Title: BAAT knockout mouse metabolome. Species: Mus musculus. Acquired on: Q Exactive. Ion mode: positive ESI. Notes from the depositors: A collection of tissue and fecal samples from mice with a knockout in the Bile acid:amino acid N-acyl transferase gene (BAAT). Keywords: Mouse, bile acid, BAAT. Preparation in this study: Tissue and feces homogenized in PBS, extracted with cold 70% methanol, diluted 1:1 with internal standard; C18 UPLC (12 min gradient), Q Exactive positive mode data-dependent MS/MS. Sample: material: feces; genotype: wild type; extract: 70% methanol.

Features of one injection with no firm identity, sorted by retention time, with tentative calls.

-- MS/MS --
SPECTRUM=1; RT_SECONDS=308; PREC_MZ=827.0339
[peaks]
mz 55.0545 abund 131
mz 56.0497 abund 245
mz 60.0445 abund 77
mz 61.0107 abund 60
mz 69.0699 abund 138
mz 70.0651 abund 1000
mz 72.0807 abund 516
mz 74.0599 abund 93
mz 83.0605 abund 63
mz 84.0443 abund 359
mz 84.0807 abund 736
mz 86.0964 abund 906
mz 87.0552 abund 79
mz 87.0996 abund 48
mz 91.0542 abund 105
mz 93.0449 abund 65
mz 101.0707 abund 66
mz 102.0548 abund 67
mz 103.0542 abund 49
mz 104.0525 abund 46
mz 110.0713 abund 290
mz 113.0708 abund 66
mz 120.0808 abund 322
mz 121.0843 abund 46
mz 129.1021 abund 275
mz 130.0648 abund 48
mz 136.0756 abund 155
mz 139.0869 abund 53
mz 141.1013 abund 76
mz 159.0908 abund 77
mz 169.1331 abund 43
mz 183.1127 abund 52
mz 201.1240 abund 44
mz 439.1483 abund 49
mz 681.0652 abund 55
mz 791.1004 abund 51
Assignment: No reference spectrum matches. No formula scored well. By mass alone: 139.0869 C7H11N2O+, 136.0756 C8H10NO+, 120.0808 C8H10N+, 113.0708 C5H9N2O+, 110.0713 C5H8N3+, 102.0548 C4H8NO2+, 101.0707 C4H9N2O+, 93.0449 C5H5N2+, 91.0542 C7H7+, 87.0552 C3H7N2O+, 86.0964 C5H12N+, 84.0807 C5H10N+, 84.0443 C4H6NO+, 83.0605 C4H7N2+, 74.0599 C3H8NO+, 72.0807 C4H10N+, 70.0651 C4H8N+, 69.0699 C5H9+, 60.0445 C2H6NO+, 56.0497 C3H6N+, 55.0545 C4H7+.

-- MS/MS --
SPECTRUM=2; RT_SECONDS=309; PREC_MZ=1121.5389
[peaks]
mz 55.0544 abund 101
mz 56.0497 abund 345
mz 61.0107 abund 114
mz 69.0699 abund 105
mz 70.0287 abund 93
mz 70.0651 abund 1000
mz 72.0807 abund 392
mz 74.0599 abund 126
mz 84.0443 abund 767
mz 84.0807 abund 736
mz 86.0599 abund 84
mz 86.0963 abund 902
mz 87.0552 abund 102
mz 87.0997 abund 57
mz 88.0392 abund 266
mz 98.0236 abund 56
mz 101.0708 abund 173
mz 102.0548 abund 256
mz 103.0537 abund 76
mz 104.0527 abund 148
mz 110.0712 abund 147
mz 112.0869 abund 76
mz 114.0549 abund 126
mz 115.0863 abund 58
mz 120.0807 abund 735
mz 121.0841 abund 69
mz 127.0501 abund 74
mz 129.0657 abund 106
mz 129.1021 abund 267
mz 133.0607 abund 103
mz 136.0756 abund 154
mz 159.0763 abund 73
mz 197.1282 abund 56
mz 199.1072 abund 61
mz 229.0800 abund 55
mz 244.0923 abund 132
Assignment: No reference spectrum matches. No formula scored well. By mass alone: 159.0763 C6H11N2O3+, 136.0756 C8H10NO+, 129.0657 C5H9N2O2+, 127.0501 C5H7N2O2+, 120.0807 C8H10N+, 115.0863 C5H11N2O+, 114.0549 C5H8NO2+, 112.0869 C5H10N3+, 110.0712 C5H8N3+, 103.0537 C8H7+, 102.0548 C4H8NO2+, 101.0708 C4H9N2O+, 98.0236 C4H4NO2+, 88.0392 C3H6NO2+, 87.0552 C3H7N2O+, 86.0963 C5H12N+, 86.0599 C4H8NO+, 84.0807 C5H10N+, 84.0443 C4H6NO+, 74.0599 C3H8NO+, 72.0807 C4H10N+, 70.0651 C4H8N+, 70.0287 C3H4NO+, 69.0699 C5H9+, 56.0497 C3H6N+, 55.0544 C4H7+.

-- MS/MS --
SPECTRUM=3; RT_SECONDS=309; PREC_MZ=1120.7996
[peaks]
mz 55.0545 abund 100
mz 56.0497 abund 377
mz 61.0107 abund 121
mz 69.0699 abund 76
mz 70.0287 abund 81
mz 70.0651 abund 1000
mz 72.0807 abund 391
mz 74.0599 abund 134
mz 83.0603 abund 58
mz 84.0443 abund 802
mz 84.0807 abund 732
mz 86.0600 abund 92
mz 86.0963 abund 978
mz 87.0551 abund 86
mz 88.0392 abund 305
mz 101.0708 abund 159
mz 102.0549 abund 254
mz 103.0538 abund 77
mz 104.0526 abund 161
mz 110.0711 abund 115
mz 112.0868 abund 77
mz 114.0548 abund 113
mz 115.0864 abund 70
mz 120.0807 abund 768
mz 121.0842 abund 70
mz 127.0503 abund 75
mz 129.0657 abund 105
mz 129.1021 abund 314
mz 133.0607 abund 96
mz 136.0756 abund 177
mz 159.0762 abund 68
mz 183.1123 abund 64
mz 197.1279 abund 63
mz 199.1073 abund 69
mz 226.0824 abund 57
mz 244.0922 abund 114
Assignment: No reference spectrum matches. No formula scored well. By mass alone: 159.0762 C6H11N2O3+, 136.0756 C8H10NO+, 129.0657 C5H9N2O2+, 127.0503 C5H7N2O2+, 120.0807 C8H10N+, 115.0864 C5H11N2O+, 114.0548 C5H8NO2+, 112.0868 C5H10N3+, 110.0711 C5H8N3+, 103.0538 C8H7+, 102.0549 C4H8NO2+, 101.0708 C4H9N2O+, 88.0392 C3H6NO2+, 87.0551 C3H7N2O+, 86.0963 C5H12N+, 86.0600 C4H8NO+, 84.0807 C5H10N+, 84.0443 C4H6NO+, 83.0603 C4H7N2+, 74.0599 C3H8NO+, 72.0807 C4H10N+, 70.0651 C4H8N+, 70.0287 C3H4NO+, 69.0699 C5H9+, 56.0497 C3H6N+, 55.0545 C4H7+.

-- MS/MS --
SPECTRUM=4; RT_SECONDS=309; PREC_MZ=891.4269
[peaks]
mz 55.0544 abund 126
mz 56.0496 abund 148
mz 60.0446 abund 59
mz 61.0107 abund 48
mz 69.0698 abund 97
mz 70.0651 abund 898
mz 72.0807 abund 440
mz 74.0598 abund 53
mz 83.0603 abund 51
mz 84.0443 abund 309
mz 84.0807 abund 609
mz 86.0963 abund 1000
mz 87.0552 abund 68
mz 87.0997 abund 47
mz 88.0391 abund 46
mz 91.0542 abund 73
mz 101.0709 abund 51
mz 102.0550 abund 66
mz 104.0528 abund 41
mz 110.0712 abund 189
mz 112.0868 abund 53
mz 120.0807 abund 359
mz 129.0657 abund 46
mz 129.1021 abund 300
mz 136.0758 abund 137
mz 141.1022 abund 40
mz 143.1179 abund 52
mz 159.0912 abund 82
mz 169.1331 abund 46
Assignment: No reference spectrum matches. No formula scored well. By mass alone: 159.0912 C10H11N2+, 143.1179 C7H15N2O+, 136.0758 C8H10NO+, 120.0807 C8H10N+, 112.0868 C5H10N3+, 110.0712 C5H8N3+, 102.0550 C4H8NO2+, 101.0709 C4H9N2O+, 91.0542 C7H7+, 87.0552 C3H7N2O+, 86.0963 C5H12N+, 84.0807 C5H10N+, 84.0443 C4H6NO+, 83.0603 C4H7N2+, 74.0598 C3H8NO+, 72.0807 C4H10N+, 70.0651 C4H8N+, 69.0698 C5H9+, 60.0446 C2H6NO+, 56.0496 C3H6N+, 55.0544 C4H7+.

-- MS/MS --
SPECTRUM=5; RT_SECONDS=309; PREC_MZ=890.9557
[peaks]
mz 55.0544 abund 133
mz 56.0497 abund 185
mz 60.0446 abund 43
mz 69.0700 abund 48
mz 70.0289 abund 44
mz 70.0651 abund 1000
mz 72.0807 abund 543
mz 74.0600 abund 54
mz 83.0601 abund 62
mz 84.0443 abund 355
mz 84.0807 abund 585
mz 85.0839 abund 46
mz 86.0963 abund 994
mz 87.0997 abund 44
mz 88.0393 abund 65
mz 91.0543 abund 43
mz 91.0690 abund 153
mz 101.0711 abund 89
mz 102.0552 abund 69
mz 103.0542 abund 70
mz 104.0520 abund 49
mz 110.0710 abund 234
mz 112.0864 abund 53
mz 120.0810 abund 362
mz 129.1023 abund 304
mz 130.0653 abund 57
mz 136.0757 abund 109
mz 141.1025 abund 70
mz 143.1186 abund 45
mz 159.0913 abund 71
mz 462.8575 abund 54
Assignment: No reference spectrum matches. No formula scored well. By mass alone: 159.0913 C10H11N2+, 141.1025 C7H13N2O+, 136.0757 C8H10NO+, 130.0653 C9H8N+, 120.0810 C8H10N+, 112.0864 C5H10N3+, 110.0710 C5H8N3+, 103.0542 C8H7+, 102.0552 C4H8NO2+, 101.0711 C4H9N2O+, 88.0393 C3H6NO2+, 86.0963 C5H12N+, 84.0807 C5H10N+, 84.0443 C4H6NO+, 83.0601 C4H7N2+, 74.0600 C3H8NO+, 72.0807 C4H10N+, 70.0651 C4H8N+, 56.0497 C3H6N+, 55.0544 C4H7+.

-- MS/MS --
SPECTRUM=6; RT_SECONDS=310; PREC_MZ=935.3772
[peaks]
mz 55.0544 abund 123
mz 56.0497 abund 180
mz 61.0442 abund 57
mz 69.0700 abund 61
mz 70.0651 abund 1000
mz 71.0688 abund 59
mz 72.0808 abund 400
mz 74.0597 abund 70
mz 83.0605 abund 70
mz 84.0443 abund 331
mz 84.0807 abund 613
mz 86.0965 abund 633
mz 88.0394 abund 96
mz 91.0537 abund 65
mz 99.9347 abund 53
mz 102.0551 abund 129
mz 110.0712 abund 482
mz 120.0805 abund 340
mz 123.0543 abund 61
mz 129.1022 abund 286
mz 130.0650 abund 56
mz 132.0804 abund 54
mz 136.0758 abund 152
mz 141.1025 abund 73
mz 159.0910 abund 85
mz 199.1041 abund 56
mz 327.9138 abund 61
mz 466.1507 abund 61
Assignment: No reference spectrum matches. No formula scored well. By mass alone: 159.0910 C10H11N2+, 141.1025 C7H13N2O+, 136.0758 C8H10NO+, 132.0804 C9H10N+, 130.0650 C9H8N+, 120.0805 C8H10N+, 110.0712 C5H8N3+, 102.0551 C4H8NO2+, 91.0537 C7H7+, 88.0394 C3H6NO2+, 86.0965 C5H12N+, 84.0807 C5H10N+, 84.0443 C4H6NO+, 83.0605 C4H7N2+, 74.0597 C3H8NO+, 72.0808 C4H10N+, 70.0651 C4H8N+, 69.0700 C5H9+, 56.0497 C3H6N+, 55.0544 C4H7+.

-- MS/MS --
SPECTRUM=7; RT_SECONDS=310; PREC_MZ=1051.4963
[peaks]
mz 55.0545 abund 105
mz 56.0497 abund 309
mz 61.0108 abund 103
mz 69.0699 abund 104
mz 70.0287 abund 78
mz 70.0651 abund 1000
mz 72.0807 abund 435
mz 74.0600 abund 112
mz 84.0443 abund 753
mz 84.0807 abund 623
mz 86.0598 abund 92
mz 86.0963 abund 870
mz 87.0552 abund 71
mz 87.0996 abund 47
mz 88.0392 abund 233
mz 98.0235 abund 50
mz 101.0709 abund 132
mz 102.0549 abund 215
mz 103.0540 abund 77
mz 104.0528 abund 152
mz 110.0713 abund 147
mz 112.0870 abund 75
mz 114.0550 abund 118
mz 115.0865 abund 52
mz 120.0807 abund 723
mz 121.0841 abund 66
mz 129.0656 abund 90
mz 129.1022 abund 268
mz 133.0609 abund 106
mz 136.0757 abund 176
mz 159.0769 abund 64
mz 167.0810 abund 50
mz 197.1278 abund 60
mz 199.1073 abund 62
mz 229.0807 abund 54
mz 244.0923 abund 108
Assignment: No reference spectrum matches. No formula scored well. By mass alone: 136.0757 C8H10NO+, 129.0656 C5H9N2O2+, 120.0807 C8H10N+, 115.0865 C5H11N2O+, 114.0550 C5H8NO2+, 112.0870 C5H10N3+, 110.0713 C5H8N3+, 103.0540 C8H7+, 102.0549 C4H8NO2+, 101.0709 C4H9N2O+, 98.0235 C4H4NO2+, 88.0392 C3H6NO2+, 87.0552 C3H7N2O+, 86.0963 C5H12N+, 86.0598 C4H8NO+, 84.0807 C5H10N+, 84.0443 C4H6NO+, 74.0600 C3H8NO+, 72.0807 C4H10N+, 70.0651 C4H8N+, 70.0287 C3H4NO+, 69.0699 C5H9+, 56.0497 C3H6N+, 55.0545 C4H7+.

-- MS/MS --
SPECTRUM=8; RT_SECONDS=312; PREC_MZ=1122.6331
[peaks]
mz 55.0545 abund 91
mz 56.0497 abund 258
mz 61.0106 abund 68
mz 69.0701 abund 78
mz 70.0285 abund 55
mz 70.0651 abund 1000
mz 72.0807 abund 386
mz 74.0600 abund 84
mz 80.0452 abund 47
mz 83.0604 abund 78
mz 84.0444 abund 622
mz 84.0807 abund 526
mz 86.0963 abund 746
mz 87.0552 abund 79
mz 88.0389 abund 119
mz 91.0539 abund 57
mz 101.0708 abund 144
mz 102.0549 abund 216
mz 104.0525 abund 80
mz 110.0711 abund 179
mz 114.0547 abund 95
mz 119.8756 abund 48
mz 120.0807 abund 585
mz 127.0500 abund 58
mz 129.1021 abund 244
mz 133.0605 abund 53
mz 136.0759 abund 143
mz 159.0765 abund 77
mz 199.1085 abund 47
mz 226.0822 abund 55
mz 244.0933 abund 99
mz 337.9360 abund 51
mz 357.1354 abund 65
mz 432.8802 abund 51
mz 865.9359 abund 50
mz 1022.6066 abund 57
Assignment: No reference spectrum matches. No formula scored well. By mass alone: 159.0765 C6H11N2O3+, 136.0759 C8H10NO+, 127.0500 C5H7N2O2+, 120.0807 C8H10N+, 114.0547 C5H8NO2+, 110.0711 C5H8N3+, 102.0549 C4H8NO2+, 101.0708 C4H9N2O+, 91.0539 C7H7+, 88.0389 C3H6NO2+, 87.0552 C3H7N2O+, 86.0963 C5H12N+, 84.0807 C5H10N+, 84.0444 C4H6NO+, 83.0604 C4H7N2+, 74.0600 C3H8NO+, 72.0807 C4H10N+, 70.0651 C4H8N+, 70.0285 C3H4NO+, 69.0701 C5H9+, 56.0497 C3H6N+, 55.0545 C4H7+.
